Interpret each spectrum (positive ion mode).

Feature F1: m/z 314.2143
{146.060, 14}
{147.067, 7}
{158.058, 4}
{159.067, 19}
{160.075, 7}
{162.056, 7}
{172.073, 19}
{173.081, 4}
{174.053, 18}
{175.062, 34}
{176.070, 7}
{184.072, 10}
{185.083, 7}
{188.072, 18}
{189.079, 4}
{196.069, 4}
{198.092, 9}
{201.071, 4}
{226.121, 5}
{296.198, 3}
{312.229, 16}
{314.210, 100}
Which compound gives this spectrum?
Best ion formula, uncertain: C20H28NO2+. RT 4.9 min.
Structure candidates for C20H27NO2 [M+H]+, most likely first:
- 1-hydroxy-2-[(Z)-undec-4-enyl]quinolin-4-one, CCCCCCC=CCCCc1cc(=O)c2ccccc2n1O 7%
- 1-methoxy-3-methyl-2-[(E)-non-2-enyl]quinolin-4-one, CCCCCCC=CCc1c(C)c(=O)c2ccccc2n1OC 5%
- not listed 88%
Annotated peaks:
- 146.060: C9H8NO+
- 160.075: C10H10NO+
- 162.056: C9H8NO2+
- 174.053: C10H8NO2+
- 176.070: C10H10NO2+
- 188.072: C11H10NO2+
- 198.092: C13H12NO+
- 226.121: C15H16NO+ (C5H12O lost)
- 296.198: C20H26NO+ (H2O lost)
- 314.210: C20H28NO2+ (precursor)

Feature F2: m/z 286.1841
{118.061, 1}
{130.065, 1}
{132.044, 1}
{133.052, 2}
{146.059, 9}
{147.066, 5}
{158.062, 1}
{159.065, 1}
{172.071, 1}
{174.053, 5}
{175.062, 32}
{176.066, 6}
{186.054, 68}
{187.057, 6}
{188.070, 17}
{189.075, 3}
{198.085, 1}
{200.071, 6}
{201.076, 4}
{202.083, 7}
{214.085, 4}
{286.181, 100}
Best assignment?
Likely calcium adduct ion: CaC15H29NNa+. RT 4.9 min.

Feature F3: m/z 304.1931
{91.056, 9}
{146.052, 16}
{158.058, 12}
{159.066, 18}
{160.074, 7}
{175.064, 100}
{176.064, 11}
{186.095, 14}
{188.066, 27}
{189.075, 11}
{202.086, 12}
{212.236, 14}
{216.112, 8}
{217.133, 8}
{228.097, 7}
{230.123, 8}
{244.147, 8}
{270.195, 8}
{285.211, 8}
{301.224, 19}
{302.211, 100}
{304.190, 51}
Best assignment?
Best ion formula, uncertain: C18H26NO3+. A better scan would help confirm this. Much of the strong signal is not assigned to this ion. RT 4.9 min.

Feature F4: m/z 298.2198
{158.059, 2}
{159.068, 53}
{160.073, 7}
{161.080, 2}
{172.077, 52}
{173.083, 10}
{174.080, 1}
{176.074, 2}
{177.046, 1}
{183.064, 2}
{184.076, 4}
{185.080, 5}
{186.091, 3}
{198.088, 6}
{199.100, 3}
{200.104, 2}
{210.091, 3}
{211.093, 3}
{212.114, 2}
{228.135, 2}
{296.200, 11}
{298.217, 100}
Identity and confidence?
Tentatively CCCCCCCCC=CCc1cc(=O)c2ccccc2[nH]1 or a related isomer (C20H27NO, [M+H]+). RT 4.7 min.
Structure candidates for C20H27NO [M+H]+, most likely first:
- CCCCCCCCC=CCc1cc(=O)c2ccccc2[nH]1 51%
- 2-[(E)-dec-1-enyl]-1-methylquinolin-4-one, CCCCCCCCC=Cc1cc(=O)c2ccccc2n1C 6%
- 2-octyl-1-prop-1-enylquinolin-4-one, CC=Cn1c(CCCCCCCC)cc(=O)c2ccccc21 4%
- not listed 39%
Annotated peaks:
- 158.059: C10H8NO+
- 172.077: C11H10NO+
- 184.076: C12H10NO+
- 186.091: C12H12NO+
- 298.217: C20H28NO+ (precursor)

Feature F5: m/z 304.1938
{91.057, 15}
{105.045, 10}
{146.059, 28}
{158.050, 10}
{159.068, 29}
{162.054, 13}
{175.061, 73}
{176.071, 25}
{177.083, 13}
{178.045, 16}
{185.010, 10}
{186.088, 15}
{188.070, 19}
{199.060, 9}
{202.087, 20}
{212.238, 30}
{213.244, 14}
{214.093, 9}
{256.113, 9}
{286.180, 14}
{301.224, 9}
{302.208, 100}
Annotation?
Best ion formula, uncertain: C18H26NO3+. A better scan would help confirm this. RT 4.8 min.
Annotated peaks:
- 146.059: C9H8NO+
- 162.054: C9H8NO2+
- 176.071: C10H10NO2+
- 188.070: C11H10NO2+
- 202.087: C12H12NO2+
- 286.180: C18H24NO2+ (H2O lost)

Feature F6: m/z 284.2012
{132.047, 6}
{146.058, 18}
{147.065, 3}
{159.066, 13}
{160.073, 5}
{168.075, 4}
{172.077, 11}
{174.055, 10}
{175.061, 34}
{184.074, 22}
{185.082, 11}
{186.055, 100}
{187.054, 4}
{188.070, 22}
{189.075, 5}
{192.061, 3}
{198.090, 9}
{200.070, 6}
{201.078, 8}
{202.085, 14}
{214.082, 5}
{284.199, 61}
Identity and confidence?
Likely calcium adduct ion: CaC13H30N3O+. RT 4.8 min.

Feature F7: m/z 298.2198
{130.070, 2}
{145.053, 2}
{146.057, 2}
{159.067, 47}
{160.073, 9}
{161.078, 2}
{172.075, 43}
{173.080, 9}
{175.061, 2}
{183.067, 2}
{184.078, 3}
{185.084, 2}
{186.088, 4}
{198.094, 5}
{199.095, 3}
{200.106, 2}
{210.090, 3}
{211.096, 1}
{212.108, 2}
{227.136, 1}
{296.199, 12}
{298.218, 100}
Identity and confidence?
Tentatively CCCCCCCCC=CCc1cc(=O)c2ccccc2[nH]1 or a related isomer (C20H27NO, [M+H]+). Likely class: Quinolines and derivatives. RT 4.7 min.
Structure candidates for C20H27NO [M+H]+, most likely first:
- CCCCCCCCC=CCc1cc(=O)c2ccccc2[nH]1 51%
- 2-[(E)-dec-1-enyl]-1-methylquinolin-4-one, CCCCCCCCC=Cc1cc(=O)c2ccccc2n1C 6%
- 2-octyl-1-prop-1-enylquinolin-4-one, CC=Cn1c(CCCCCCCC)cc(=O)c2ccccc21 4%
- not listed 39%
Annotated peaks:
- 172.075: C11H10NO+
- 184.078: C12H10NO+
- 200.106: C13H14NO+ (C7H14 lost)
- 212.108: C14H14NO+ (C6H14 lost)
- 298.218: C20H28NO+ (precursor)

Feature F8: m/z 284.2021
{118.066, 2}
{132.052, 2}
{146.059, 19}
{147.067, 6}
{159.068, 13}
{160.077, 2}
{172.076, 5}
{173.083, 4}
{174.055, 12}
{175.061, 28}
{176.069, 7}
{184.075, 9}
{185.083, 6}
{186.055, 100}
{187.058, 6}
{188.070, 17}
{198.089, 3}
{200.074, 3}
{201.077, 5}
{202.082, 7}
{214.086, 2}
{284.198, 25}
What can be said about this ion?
Likely calcium adduct ion: CaC13H30N3O+. RT 4.8 min.

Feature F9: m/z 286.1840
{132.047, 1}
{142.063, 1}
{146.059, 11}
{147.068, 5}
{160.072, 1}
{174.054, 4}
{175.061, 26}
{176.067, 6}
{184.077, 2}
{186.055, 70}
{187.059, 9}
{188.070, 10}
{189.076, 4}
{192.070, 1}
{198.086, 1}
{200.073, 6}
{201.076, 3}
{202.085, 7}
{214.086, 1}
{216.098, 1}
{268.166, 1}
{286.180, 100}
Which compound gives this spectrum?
Likely calcium adduct ion: CaC15H29NNa+. RT 5.0 min.

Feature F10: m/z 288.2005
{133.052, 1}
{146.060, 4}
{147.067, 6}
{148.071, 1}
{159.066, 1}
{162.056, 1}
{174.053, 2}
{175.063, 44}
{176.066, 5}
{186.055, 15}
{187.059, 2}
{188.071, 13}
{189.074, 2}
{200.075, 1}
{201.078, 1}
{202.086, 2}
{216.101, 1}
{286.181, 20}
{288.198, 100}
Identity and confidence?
Likely calcium adduct ion: CaC17H30N+. RT 4.9 min.

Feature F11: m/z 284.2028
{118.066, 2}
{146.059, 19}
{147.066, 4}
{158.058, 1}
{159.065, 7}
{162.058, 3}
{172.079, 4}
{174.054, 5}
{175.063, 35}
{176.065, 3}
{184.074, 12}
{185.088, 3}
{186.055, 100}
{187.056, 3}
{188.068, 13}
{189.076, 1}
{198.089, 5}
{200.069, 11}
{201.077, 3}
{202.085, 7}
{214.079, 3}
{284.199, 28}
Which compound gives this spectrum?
Likely calcium adduct ion: CaC13H30N3O+. RT 4.8 min.

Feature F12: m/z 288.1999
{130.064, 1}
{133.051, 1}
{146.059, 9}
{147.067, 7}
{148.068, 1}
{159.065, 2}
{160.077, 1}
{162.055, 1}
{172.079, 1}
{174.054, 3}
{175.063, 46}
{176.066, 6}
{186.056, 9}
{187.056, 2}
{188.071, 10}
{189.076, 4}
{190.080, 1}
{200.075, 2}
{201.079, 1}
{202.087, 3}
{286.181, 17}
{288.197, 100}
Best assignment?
Likely magnesium adduct ion: MgC14H29N2ONa+. RT 4.7 min.

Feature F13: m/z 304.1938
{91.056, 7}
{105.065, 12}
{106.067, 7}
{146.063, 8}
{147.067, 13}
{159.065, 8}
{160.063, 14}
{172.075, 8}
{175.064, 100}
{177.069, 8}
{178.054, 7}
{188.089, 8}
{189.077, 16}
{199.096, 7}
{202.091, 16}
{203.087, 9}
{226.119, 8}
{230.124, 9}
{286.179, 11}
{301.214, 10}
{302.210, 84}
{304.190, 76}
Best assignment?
Best ion formula, uncertain: C18H26NO3+. A better scan would help confirm this. RT 4.8 min.
Annotated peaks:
- 91.056: C7H7+
- 106.067: C7H8N+
- 172.075: C11H10NO+
- 286.179: C18H24NO2+ (H2O lost)
- 304.190: C18H26NO3+ (precursor)

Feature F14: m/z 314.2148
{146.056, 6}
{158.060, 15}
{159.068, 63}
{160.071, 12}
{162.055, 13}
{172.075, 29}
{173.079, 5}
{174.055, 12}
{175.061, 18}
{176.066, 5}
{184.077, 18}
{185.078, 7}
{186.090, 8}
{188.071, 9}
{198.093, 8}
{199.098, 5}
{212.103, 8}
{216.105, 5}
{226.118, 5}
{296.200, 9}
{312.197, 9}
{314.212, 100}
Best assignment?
Ion C20H28NO2+, likely [M+H]+ of C20H27NO2; structure open. RT 4.7 min.
Annotated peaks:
- 158.060: C10H8NO+
- 162.055: C9H8NO2+
- 172.075: C11H10NO+
- 174.055: C10H8NO2+
- 184.077: C12H10NO+
- 186.090: C12H12NO+
- 188.071: C11H10NO2+
- 198.093: C13H12NO+
- 296.200: C20H26NO+ (H2O lost)
- 314.212: C20H28NO2+ (precursor)

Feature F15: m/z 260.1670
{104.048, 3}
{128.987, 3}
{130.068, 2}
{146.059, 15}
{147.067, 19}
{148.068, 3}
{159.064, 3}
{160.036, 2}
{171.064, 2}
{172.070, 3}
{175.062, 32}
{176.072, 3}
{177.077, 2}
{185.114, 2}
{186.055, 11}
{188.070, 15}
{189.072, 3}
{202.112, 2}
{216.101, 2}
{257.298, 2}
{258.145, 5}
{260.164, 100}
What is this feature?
[M+H]+ of C16H21NO2; best candidate, uncertain: 2-heptyl-3-hydroxy-4(1H)-Quinolone, CCCCCCCc1nc2ccccc2c(O)c1O. RT 4.8 min.
Structure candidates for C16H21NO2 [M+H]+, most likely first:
- 2-heptyl-3-hydroxy-4(1H)-Quinolone, CCCCCCCc1nc2ccccc2c(O)c1O 52%
- not listed 48%
Annotated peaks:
- 104.048: C7H6N+
- 146.059: C9H8NO+
- 176.072: C10H10NO2+ (C6H12 lost)
- 188.070: C11H10NO2+ (C5H12 lost)
- 216.101: C13H14NO2+ (C3H8 lost)
- 260.164: C16H22NO2+ (precursor)

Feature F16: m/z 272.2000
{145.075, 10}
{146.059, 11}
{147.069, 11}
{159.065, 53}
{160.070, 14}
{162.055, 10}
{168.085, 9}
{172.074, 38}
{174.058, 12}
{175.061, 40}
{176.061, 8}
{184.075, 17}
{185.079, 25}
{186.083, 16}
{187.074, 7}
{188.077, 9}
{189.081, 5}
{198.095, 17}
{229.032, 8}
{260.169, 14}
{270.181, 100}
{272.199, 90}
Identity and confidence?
Best ion formula, uncertain: C18H26NO+. A better scan would help confirm this. Much of the strong signal is not assigned to this ion. RT 4.9 min.

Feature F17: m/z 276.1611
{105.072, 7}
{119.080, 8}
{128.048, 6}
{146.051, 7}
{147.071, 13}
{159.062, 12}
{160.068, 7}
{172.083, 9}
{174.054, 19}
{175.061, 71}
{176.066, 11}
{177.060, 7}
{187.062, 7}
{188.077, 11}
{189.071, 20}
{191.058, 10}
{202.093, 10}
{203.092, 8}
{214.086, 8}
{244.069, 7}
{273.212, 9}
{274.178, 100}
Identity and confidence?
Best ion formula, uncertain: C16H22NO3+. A better scan would help confirm this. Much of the strong signal is not assigned to this ion. RT 4.7 min.

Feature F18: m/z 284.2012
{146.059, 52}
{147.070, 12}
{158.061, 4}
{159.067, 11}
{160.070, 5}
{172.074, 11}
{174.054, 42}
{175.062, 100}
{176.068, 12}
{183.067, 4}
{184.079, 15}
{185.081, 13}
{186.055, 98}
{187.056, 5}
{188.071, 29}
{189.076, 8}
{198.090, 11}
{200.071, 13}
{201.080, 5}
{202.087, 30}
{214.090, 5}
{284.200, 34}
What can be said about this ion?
Likely calcium adduct ion: CaC13H30N3O+. RT 4.7 min.

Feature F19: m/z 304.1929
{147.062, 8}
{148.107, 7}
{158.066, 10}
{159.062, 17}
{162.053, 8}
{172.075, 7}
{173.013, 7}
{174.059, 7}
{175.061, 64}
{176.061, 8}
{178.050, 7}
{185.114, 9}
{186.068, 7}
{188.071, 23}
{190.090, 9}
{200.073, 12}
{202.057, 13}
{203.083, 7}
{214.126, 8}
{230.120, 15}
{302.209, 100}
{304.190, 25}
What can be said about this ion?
Best ion formula, uncertain: C18H26NO3+. A better scan would help confirm this. RT 4.7 min.

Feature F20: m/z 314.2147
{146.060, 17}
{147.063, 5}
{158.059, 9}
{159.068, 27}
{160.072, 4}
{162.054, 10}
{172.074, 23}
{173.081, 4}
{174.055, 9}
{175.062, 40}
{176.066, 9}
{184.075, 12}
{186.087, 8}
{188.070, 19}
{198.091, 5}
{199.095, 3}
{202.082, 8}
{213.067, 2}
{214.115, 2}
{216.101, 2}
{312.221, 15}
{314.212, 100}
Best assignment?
Best ion formula, uncertain: C20H28NO2+. RT 5.0 min.
Structure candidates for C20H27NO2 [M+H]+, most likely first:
- 1-hydroxy-2-[(Z)-undec-4-enyl]quinolin-4-one, CCCCCCC=CCCCc1cc(=O)c2ccccc2n1O 7%
- 1-methoxy-3-methyl-2-[(E)-non-2-enyl]quinolin-4-one, CCCCCCC=CCc1c(C)c(=O)c2ccccc2n1OC 5%
- not listed 88%
Annotated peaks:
- 146.060: C9H8NO+
- 158.059: C10H8NO+
- 162.054: C9H8NO2+
- 172.074: C11H10NO+
- 174.055: C10H8NO2+
- 184.075: C12H10NO+
- 188.070: C11H10NO2+
- 198.091: C13H12NO+
- 216.101: C13H14NO2+ (C7H14 lost)
- 314.212: C20H28NO2+ (precursor)

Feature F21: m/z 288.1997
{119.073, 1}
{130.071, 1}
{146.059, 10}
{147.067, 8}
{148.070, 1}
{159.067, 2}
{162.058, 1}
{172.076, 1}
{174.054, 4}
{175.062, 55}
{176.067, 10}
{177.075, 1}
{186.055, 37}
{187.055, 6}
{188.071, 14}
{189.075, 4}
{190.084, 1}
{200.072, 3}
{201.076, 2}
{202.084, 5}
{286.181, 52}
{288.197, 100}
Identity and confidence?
Likely calcium adduct ion: CaC17H30N+. RT 4.9 min.

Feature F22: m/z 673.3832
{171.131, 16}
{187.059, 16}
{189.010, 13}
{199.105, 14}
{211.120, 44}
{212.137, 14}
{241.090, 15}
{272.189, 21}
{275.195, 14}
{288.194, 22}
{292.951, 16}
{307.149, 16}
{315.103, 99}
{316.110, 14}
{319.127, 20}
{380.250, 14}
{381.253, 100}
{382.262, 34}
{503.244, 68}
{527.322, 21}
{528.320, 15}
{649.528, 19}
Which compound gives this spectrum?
Best ion formula, uncertain: C32H58NaO13+. A better scan would help confirm this. RT 4.9 min.
Structure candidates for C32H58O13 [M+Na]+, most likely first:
- Rha-Rha-C10-C10, CCCCCCCC(CC(=O)O)OC(=O)CC(CCCCCCC)OC1OC(C)C(O)C(O)C1OC1OC(C)C(O)C(O)C1O 24%
- CCCCCCCC(CC(=O)O)OC(=O)CC(CCCCCCC)OC1OC(C)C(O)C(OC2OC(C)C(O)C(O)C2O)C1O 6%
- CCCCCC(C)C(CC(=O)O)OC(=O)CC(OC1OC(C)C(O)C(O)C1OC1OC(C)C(O)C(O)C1O)C(C)CCCCC 5%
- not listed 65%
Annotated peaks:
- 211.120: C8H19O6+
- 241.090: C8H17O8+

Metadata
Species: Pseudomonas aeruginosa
Instrument: microTOF LC
Sample: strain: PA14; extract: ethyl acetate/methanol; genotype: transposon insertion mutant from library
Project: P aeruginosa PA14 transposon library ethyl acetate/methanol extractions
Tags: proteomics
